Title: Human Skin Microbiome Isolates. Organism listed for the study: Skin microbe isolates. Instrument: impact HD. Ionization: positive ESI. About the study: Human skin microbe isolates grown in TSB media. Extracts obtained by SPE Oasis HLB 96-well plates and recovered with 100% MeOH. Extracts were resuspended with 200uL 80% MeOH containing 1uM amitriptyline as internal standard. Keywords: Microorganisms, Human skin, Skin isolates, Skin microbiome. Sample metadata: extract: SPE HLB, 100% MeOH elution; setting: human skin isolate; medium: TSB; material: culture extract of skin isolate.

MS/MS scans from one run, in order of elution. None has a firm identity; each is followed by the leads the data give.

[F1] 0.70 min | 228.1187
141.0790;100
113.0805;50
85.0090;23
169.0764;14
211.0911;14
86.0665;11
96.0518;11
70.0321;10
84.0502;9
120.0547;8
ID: Neutral losses: NH3 to 211.0911.

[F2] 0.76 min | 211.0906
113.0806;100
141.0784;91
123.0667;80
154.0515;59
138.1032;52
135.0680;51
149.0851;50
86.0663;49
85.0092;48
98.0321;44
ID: No confident match or formula.

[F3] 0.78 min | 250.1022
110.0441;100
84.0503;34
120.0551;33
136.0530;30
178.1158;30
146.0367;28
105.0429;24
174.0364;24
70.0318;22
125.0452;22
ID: Not annotated.

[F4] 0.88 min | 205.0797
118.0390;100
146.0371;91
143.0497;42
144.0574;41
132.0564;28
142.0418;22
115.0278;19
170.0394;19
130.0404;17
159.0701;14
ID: No annotation.

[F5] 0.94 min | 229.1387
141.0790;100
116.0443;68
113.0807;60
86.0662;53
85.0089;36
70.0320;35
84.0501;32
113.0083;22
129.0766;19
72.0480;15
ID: No annotation.

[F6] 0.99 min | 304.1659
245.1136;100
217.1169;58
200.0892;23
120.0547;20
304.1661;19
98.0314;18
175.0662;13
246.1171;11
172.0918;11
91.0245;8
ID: Probably not a sample metabolite as such: magnesium adduct ion, MgC14H29O3Cl+.

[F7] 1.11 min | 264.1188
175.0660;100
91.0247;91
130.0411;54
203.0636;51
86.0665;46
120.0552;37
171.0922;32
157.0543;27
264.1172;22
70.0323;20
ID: By mass alone: 171.0922 C11H11N2+.

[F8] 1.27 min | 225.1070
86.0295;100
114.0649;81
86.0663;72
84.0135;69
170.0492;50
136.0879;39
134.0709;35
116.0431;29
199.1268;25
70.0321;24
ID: Unassigned.

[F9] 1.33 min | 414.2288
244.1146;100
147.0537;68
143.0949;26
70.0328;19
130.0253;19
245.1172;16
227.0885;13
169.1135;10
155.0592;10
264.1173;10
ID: Probably not a sample metabolite as such: magnesium adduct ion, MgC18H36N3O4S+.

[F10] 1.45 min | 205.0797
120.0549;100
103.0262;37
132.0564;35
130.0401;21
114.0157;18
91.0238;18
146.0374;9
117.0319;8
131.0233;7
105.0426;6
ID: Neutral losses: C3H9NO2 to 114.0157.

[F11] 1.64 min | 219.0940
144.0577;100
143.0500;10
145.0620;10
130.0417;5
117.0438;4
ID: Reads as inorganic or metal-containing ion. A better scan would help confirm this.

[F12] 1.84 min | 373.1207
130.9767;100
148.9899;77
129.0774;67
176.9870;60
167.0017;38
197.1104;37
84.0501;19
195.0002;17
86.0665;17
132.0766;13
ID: Unknown.

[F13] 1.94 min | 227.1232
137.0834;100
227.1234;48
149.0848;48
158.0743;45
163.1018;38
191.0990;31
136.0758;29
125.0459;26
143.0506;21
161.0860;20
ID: By mass alone: 136.0758 C8H10NO+. Possible markers: 136.0758 (tyrosine immonium).

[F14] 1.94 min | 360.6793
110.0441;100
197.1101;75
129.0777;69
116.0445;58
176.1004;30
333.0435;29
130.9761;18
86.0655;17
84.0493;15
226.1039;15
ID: No confident match or formula.

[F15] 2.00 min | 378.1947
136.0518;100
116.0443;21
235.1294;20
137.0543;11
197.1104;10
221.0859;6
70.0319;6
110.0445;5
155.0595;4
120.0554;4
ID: Probably not a sample metabolite as such: magnesium adduct ion, MgC11H31N4O7Na+.

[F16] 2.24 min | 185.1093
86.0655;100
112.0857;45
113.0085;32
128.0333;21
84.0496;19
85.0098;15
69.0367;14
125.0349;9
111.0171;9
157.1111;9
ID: Unassigned.

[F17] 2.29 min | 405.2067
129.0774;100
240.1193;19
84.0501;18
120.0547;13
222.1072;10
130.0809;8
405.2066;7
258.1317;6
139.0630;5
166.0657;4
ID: Probably not a sample metabolite as such: magnesium adduct ion, MgC14H34N2O8Na+.

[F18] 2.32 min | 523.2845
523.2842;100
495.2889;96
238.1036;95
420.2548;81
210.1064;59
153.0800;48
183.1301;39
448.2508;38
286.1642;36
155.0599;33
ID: Neutral losses: CO to 495.2889, C2H5NO2 to 448.2508.

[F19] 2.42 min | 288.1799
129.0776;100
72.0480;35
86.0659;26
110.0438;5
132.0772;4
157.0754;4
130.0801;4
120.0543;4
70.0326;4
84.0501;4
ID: Probably not a sample metabolite as such: magnesium adduct ion, MgC13H28O5+.

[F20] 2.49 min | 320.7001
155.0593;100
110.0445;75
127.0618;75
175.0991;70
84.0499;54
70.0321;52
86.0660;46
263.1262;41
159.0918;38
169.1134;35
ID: Not annotated.

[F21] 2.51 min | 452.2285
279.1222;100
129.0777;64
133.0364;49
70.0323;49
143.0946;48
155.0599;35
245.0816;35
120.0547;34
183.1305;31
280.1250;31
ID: Unassigned.

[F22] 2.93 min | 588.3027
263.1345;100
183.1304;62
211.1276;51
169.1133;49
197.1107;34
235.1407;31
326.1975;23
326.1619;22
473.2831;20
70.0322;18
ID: No annotation.

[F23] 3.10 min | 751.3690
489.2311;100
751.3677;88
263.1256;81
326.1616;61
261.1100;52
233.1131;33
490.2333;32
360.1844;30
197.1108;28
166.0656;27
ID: Best ion formula, uncertain: C38H51N6O10+. The call may need more than this one scan.
Peak formulas, by exact mass: 166.0656: C12H8N+; 233.1131: C9H17N2O5+; 261.1100: C11H13N6O2+; 263.1256: C11H15N6O2+; 326.1616: C17H20N5O2+; 489.2311: C19H33N6O9+; 751.3677: precursor
Candidates for C38H50N6O10 [M+H]+, with the chance of each: 0.35 CC(C)C(NC(=O)C1CCCN1C(=O)C(N)Cc1ccc(O)cc1)C(=O)NC(CCC(=O)O)C(=O)N1CCCC1C(=O)NC(Cc1ccccc1)C(=O)O; 0.65 something else

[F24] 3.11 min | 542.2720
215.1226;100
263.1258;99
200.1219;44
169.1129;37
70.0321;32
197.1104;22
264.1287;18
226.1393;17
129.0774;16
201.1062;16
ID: No confident match or formula.

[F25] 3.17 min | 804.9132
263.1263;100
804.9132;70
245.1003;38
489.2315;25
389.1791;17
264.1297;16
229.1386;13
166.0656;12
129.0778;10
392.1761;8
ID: By mass alone: 166.0656 C12H8N+.

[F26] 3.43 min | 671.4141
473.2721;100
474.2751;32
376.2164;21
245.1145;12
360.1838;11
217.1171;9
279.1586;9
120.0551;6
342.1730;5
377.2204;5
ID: Best ion formula, uncertain: C35H55N6O7+. The call may need more than this one scan.
Peak formulas, by exact mass: 120.0551: C6H6N3+; 245.1145: C11H13N6O+; 279.1586: C16H23O4+; 360.1838: C23H24N2O2+•; 473.2721: C20H37N6O7+

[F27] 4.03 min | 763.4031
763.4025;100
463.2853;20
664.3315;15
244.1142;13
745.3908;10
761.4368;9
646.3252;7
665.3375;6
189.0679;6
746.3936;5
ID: Neutral losses: H2O to 745.3908.

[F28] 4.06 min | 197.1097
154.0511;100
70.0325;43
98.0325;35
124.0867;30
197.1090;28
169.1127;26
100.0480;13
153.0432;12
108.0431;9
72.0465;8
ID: No annotation.

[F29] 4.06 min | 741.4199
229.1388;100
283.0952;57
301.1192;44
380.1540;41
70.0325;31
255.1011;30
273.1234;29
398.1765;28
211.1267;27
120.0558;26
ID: By mass alone: 120.0558 C6H6N3+.

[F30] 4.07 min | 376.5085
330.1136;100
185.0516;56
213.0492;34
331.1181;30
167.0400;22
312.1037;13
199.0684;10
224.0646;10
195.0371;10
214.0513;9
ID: Reads as inorganic or metal-containing ion. A better scan would help confirm this.
